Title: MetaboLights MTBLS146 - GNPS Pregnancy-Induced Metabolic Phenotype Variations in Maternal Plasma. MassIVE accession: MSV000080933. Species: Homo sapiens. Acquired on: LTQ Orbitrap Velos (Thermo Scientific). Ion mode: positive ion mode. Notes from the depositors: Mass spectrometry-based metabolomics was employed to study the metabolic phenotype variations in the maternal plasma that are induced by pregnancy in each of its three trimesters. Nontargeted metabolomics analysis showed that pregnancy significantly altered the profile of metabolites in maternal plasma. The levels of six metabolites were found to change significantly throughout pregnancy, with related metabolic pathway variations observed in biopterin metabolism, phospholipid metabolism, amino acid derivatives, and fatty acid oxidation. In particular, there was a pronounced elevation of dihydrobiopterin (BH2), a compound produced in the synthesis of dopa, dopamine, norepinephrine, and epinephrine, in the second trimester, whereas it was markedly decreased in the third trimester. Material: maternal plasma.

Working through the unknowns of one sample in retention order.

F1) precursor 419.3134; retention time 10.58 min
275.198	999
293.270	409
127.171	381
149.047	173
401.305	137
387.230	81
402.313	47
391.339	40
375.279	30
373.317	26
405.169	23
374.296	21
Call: Tentative composition C26H43O4+. A better scan would help confirm this. Confidence 0.79.
Candidates for C26H42O4 [M+H]+, with the chance of each: Diisononyl phthalate, CC(C)CCCCCCOC(=O)c1ccccc1C(=O)OCCCCCCC(C)C: 11%; Dinonyl phthalate, CCCCCCCCCOC(=O)c1ccccc1C(=O)OCCCCCCCCC: 3%; not listed: 86%
Assigned peaks: 275.198: C18H27O2+; 401.305: C26H41O3+

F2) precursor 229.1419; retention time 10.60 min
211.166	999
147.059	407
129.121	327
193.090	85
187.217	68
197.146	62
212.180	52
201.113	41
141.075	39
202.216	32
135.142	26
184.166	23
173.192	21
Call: Ion formula C12H21O4+; adduct and structure open. A better scan would help confirm this. Some main peaks are unassigned, so the spectrum may be mixed.

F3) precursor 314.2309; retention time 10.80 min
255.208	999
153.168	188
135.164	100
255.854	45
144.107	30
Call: Tentative composition C17H32NO4+. A better scan would help confirm this. Some main peaks are unassigned, so the spectrum may be mixed.

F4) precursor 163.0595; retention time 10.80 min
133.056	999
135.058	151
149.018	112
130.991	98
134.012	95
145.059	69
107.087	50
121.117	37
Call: Tentative composition C6H11O5+. A better scan would help confirm this. Some main peaks are unassigned, so the spectrum may be mixed.

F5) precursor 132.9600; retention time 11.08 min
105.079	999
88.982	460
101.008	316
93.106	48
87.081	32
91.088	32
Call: Likely inorganic or metal-containing ion. A better scan would help confirm this. Confidence 0.78.

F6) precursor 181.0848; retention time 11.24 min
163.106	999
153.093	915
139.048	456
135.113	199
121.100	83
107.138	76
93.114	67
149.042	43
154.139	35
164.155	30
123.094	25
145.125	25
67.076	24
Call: Tentative composition C10H13O3+. A better scan would help confirm this. Some main peaks are unassigned, so the spectrum may be mixed.

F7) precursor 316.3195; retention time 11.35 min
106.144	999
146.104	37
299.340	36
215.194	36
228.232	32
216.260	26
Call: Tentative composition C19H42NO2+. A better scan would help confirm this. Some main peaks are unassigned, so the spectrum may be mixed.

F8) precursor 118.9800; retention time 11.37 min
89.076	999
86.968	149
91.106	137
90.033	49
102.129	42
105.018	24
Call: Likely inorganic or metal-containing ion. A better scan would help confirm this. Confidence 0.78.

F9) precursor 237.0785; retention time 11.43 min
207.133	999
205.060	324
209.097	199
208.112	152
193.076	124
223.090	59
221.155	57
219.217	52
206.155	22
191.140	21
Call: Likely siloxane background ion. A better scan would help confirm this. Confidence 0.93.

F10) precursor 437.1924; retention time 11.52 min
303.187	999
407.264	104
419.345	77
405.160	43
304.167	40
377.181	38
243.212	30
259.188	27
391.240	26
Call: Tentative composition C24H30NaO6+. Another ion of the same compound would help confirm this. Some main peaks are unassigned, so the spectrum may be mixed.

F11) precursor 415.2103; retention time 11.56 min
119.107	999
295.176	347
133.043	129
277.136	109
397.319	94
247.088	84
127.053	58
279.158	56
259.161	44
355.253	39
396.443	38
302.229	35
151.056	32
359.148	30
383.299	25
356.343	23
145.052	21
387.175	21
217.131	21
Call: Tentative composition C24H31O6+. A better scan would help confirm this. Confidence 0.78.
Assigned peaks: 119.107: C6H15O2+; 127.053: C10H7+; 279.158: C16H23O4+

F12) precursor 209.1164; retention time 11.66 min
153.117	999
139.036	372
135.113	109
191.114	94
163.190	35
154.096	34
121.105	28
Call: Ion formula C12H17O3+; adduct and structure open. A better scan would help confirm this. Some main peaks are unassigned, so the spectrum may be mixed.

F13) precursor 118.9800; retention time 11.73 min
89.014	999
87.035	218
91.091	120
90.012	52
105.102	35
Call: Likely inorganic or metal-containing ion. A better scan would help confirm this. Confidence 0.78.

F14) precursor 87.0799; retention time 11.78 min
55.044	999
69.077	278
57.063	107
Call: Ion formula C5H11O+; adduct and structure open. A better scan would help confirm this. Some main peaks are unassigned, so the spectrum may be mixed.

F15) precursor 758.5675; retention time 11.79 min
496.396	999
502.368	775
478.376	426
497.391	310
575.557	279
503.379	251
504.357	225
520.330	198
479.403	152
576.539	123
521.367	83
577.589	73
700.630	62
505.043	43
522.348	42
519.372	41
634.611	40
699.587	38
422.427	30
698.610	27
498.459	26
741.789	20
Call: Tentative composition C42H81NO8P+. A better scan would help confirm this. Confidence 0.75.
Assigned peaks: 496.396: C29H54NO5+; 502.368: C27H53NO5P+; 575.557: C35H76O3P+

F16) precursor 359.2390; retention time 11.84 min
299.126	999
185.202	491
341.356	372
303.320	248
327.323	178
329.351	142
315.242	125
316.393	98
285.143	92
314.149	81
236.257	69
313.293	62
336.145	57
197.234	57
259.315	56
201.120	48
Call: Likely siloxane background ion. A better scan would help confirm this. Confidence 0.93.
